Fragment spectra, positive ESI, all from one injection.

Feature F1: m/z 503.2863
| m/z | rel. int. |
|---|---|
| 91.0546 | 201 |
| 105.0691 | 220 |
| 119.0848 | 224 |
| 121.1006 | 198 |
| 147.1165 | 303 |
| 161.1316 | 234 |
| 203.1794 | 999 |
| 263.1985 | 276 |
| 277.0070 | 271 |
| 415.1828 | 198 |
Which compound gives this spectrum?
Small ions: 161.1316 C12H17+, 147.1165 C11H15+, 121.1006 C9H13+, 119.0848 C9H11+, 105.0691 C8H9+, 91.0546 C7H7+. Commonly read as 91.0546 (benzyl or tropylium), though other structures fit. Candidate ion formulas, none certain: C25H43O10+ (68% of fragment height). Eluted at 4.4 min.

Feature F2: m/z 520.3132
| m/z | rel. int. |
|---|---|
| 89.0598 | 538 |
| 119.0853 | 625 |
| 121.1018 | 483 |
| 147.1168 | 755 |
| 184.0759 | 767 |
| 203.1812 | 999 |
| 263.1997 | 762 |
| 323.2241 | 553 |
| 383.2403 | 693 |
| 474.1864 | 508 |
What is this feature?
Small ions: 147.1168 C11H15+, 121.1018 C9H13+, 119.0853 C9H11+, 89.0598 C4H9O2+. Commonly read as 89.0598 (polyethylene glycol unit), though other structures fit. Eluted at 4.4 min.

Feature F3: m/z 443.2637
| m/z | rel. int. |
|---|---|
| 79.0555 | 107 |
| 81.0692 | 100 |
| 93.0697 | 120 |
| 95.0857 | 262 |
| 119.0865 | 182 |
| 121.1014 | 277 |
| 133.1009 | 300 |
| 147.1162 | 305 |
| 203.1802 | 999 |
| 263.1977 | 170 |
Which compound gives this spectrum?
Best ion formula, uncertain: C23H39O8+. Confidence 0.56. Eluted at 4.4 min.
Candidates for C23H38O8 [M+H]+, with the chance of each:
- Cochliobolin E, CC(=O)OCC1C2C(COC3OC(CO)C(O)C(O)C3O)=C(C)C1(C)CCC2C(C)C 11%
- other 89%
Annotated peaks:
- 203.1802 C15H23+
- 147.1162 C11H15+
- 133.1009 C10H13+
- 121.1014 C9H13+
- 95.0857 C7H11+
- 93.0697 C7H9+
- 81.0692 C6H9+

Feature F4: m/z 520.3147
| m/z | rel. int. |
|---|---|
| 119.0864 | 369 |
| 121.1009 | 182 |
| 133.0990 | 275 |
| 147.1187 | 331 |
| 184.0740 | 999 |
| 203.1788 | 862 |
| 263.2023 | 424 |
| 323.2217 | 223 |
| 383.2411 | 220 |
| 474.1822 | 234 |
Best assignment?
Small ions: 121.1009 C9H13+. Eluted at 4.5 min.

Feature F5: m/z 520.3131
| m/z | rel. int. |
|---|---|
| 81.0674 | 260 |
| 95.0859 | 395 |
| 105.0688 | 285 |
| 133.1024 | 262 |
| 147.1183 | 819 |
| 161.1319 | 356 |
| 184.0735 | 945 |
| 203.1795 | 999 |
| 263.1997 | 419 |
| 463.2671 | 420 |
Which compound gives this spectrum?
Small ions: 161.1319 C12H17+, 105.0688 C8H9+, 95.0859 C7H11+. Eluted at 4.5 min.

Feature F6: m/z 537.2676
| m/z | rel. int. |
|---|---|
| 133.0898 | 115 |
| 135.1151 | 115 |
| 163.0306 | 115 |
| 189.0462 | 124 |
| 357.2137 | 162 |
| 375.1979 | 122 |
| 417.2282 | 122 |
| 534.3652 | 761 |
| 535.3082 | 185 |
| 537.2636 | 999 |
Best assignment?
Best ion formula, uncertain: C26H42NaO10+. This scan alone may not settle the call. Eluted at 4.5 min.

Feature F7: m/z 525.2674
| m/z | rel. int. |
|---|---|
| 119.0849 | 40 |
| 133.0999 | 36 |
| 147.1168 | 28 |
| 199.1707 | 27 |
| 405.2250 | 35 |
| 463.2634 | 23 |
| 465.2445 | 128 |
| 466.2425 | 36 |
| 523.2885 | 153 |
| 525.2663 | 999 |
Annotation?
Best ion formula, uncertain: C25H42NaO10+. Another ion of the same compound would help confirm this. Confidence 0.64. Eluted at 4.5 min.
Annotated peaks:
- 525.2663 precursor
- 465.2445 C23H38NaO8+ loss of C2H4O2
- 463.2634 C24H40NaO7+ loss of CH2O3
- 147.1168 C11H15+
- 133.0999 C10H13+
- 119.0849 C9H11+

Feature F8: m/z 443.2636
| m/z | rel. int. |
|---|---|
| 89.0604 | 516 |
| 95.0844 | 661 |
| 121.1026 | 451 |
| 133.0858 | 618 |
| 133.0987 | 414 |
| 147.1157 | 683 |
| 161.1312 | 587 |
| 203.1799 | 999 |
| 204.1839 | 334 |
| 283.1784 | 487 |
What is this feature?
Best ion formula, uncertain: C23H39O8+. Class: Prenol lipids. Confidence 0.84. Eluted at 4.5 min.
Candidates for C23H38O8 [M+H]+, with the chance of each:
- Cochliobolin E, CC(=O)OCC1C2C(COC3OC(CO)C(O)C(O)C3O)=C(C)C1(C)CCC2C(C)C 21%
- other 79%
Annotated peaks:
- 203.1799 C15H23+
- 161.1312 C12H17+
- 147.1157 C11H15+
- 133.0858 C6H13O3+
- 95.0844 C7H11+
- 89.0604 C4H9O2+

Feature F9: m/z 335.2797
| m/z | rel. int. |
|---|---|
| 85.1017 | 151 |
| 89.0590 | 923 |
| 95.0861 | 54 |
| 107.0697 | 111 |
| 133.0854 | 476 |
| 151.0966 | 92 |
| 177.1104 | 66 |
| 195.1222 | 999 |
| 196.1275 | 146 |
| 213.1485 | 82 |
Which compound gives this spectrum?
Tentatively 2-[2-[2-(2-decoxyethoxy)ethoxy]ethoxy]ethanol, CCCCCCCCCCOCCOCCOCCOCCO or a related isomer (C18H38O5, [M+H]+). Class: Organooxygen compounds. Confidence 0.54. Eluted at 4.5 min.
Candidates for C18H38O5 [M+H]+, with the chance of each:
- 2-[2-[2-(2-decoxyethoxy)ethoxy]ethoxy]ethanol, CCCCCCCCCCOCCOCCOCCOCCO 54%
- 2-[2-[2-[2-(3-methylnonoxy)ethoxy]ethoxy]ethoxy]ethanol, CCCCCCC(C)CCOCCOCCOCCOCCO 6%
- 2-[2-[2-[2-(2-methylnonoxy)ethoxy]ethoxy]ethoxy]ethanol, CCCCCCCC(C)COCCOCCOCCOCCO 3%
- other 37%
Annotated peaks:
- 195.1222 C8H19O5+
- 151.0966 C6H15O4+
- 107.0697 C4H11O3+
- 95.0861 C7H11+
- 85.1017 C6H13+

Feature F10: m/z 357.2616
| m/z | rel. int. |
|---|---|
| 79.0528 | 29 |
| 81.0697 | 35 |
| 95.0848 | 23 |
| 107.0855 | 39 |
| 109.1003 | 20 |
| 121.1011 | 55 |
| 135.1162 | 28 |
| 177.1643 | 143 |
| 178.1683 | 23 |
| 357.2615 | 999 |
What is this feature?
Best ion formula, uncertain: C18H38NaO5+. Another ion of the same compound would help confirm this. Confidence 0.50. Eluted at 4.5 min.
Annotated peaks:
- 357.2615 precursor
- 177.1643 C13H21+
- 135.1162 C10H15+
- 121.1011 C9H13+
- 109.1003 C8H13+
- 107.0855 C8H11+
- 95.0848 C7H11+
- 81.0697 C6H9+

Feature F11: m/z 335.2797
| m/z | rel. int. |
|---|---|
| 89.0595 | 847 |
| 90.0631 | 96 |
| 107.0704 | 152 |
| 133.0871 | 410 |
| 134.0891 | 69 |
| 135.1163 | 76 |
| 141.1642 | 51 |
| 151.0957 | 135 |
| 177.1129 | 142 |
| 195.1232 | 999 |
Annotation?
Ion C18H39O5+, likely [M+H]+ of C18H38O5; structure open. This scan alone may not settle the call. Confidence 0.85. Eluted at 4.5 min.
Candidates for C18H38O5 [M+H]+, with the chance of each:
- 2-[2-[2-(2-decoxyethoxy)ethoxy]ethoxy]ethanol, CCCCCCCCCCOCCOCCOCCOCCO 32%
- 2-[2-[2-[2-(3-methylnonoxy)ethoxy]ethoxy]ethoxy]ethanol, CCCCCCC(C)CCOCCOCCOCCOCCO 5%
- 2-[2-[2-[2-(4-methylnonoxy)ethoxy]ethoxy]ethoxy]ethanol, CCCCCC(C)CCCOCCOCCOCCOCCO 4%
- 2-[2-[2-[2-(6-methylnonoxy)ethoxy]ethoxy]ethoxy]ethanol, CCCC(C)CCCCCOCCOCCOCCOCCO 4%
- 2-[2-[2-[2-(7-methylnonoxy)ethoxy]ethoxy]ethoxy]ethanol, CCC(C)CCCCCCOCCOCCOCCOCCO 3%
- other 52%
Annotated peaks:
- 195.1232 C8H19O5+
- 151.0957 C6H15O4+
- 141.1642 C10H21+
- 135.1163 C10H15+
- 107.0704 C4H11O3+

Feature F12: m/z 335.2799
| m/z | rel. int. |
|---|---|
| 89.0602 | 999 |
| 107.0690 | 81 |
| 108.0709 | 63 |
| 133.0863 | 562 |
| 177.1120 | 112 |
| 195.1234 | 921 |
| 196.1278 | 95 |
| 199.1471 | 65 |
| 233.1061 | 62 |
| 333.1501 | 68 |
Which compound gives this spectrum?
Ion C18H39O5+, likely [M+H]+ of C18H38O5; structure open. This scan alone may not settle the call. Confidence 0.85. Eluted at 4.5 min.
Candidates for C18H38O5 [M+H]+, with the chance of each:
- 2-[2-[2-(2-decoxyethoxy)ethoxy]ethoxy]ethanol, CCCCCCCCCCOCCOCCOCCOCCO 32%
- 2-[2-[2-[2-(3-methylnonoxy)ethoxy]ethoxy]ethoxy]ethanol, CCCCCCC(C)CCOCCOCCOCCOCCO 5%
- 2-[2-[2-[2-(4-methylnonoxy)ethoxy]ethoxy]ethoxy]ethanol, CCCCCC(C)CCCOCCOCCOCCOCCO 4%
- 2-[2-[2-[2-(6-methylnonoxy)ethoxy]ethoxy]ethoxy]ethanol, CCCC(C)CCCCCOCCOCCOCCOCCO 4%
- 2-[2-[2-[2-(7-methylnonoxy)ethoxy]ethoxy]ethoxy]ethanol, CCC(C)CCCCCCOCCOCCOCCOCCO 3%
- other 52%
Annotated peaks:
- 195.1234 C8H19O5+

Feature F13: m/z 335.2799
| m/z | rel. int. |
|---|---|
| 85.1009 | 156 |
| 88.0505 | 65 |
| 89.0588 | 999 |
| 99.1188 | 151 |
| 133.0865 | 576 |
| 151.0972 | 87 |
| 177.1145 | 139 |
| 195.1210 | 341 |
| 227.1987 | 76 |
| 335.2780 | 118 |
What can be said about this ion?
Ion C18H39O5+, likely [M+H]+ of C18H38O5; structure open. This scan alone may not settle the call. Confidence 0.85. Eluted at 4.6 min.
Candidates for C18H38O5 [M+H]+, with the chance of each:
- 2-[2-[2-(2-decoxyethoxy)ethoxy]ethoxy]ethanol, CCCCCCCCCCOCCOCCOCCOCCO 32%
- 2-[2-[2-[2-(3-methylnonoxy)ethoxy]ethoxy]ethoxy]ethanol, CCCCCCC(C)CCOCCOCCOCCOCCO 5%
- 2-[2-[2-[2-(4-methylnonoxy)ethoxy]ethoxy]ethoxy]ethanol, CCCCCC(C)CCCOCCOCCOCCOCCO 4%
- 2-[2-[2-[2-(6-methylnonoxy)ethoxy]ethoxy]ethoxy]ethanol, CCCC(C)CCCCCOCCOCCOCCOCCO 4%
- 2-[2-[2-[2-(7-methylnonoxy)ethoxy]ethoxy]ethoxy]ethanol, CCC(C)CCCCCCOCCOCCOCCOCCO 3%
- other 52%
Annotated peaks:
- 335.2780 precursor
- 85.1009 C6H13+

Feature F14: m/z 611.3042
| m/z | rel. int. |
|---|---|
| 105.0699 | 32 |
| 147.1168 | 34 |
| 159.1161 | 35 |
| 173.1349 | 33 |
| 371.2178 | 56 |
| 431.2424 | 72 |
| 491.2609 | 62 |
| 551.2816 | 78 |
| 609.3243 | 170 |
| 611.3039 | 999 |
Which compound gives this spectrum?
Best ion formula, uncertain: C29H48NaO12+. This scan alone may not settle the call. Confidence 0.63. Eluted at 4.6 min.
Annotated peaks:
- 611.3039 precursor
- 551.2816 C27H44NaO10+ loss of C2H4O2
- 371.2178 C21H32NaO4+
- 159.1161 C12H15+
- 147.1168 C11H15+
- 105.0699 C8H9+

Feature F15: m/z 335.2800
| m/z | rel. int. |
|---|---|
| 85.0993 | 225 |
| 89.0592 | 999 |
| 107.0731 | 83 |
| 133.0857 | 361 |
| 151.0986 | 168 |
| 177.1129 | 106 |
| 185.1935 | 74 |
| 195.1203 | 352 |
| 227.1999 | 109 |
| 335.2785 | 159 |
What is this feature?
Ion C18H39O5+, likely [M+H]+ of C18H38O5; structure open. This scan alone may not settle the call. Confidence 0.83. Eluted at 4.6 min.
Candidates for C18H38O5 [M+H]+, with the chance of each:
- 2-[2-[2-(2-decoxyethoxy)ethoxy]ethoxy]ethanol, CCCCCCCCCCOCCOCCOCCOCCO 32%
- 2-[2-[2-[2-(3-methylnonoxy)ethoxy]ethoxy]ethoxy]ethanol, CCCCCCC(C)CCOCCOCCOCCOCCO 5%
- 2-[2-[2-[2-(4-methylnonoxy)ethoxy]ethoxy]ethoxy]ethanol, CCCCCC(C)CCCOCCOCCOCCOCCO 4%
- 2-[2-[2-[2-(6-methylnonoxy)ethoxy]ethoxy]ethoxy]ethanol, CCCC(C)CCCCCOCCOCCOCCOCCO 4%
- 2-[2-[2-[2-(7-methylnonoxy)ethoxy]ethoxy]ethoxy]ethanol, CCC(C)CCCCCCOCCOCCOCCOCCO 3%
- other 52%

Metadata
Organism or sample type: Homo sapiens
Instrument: maXis
Treatment: diet with fewer than 10 types of plants
Method: maXis QTOF LC-MS
Data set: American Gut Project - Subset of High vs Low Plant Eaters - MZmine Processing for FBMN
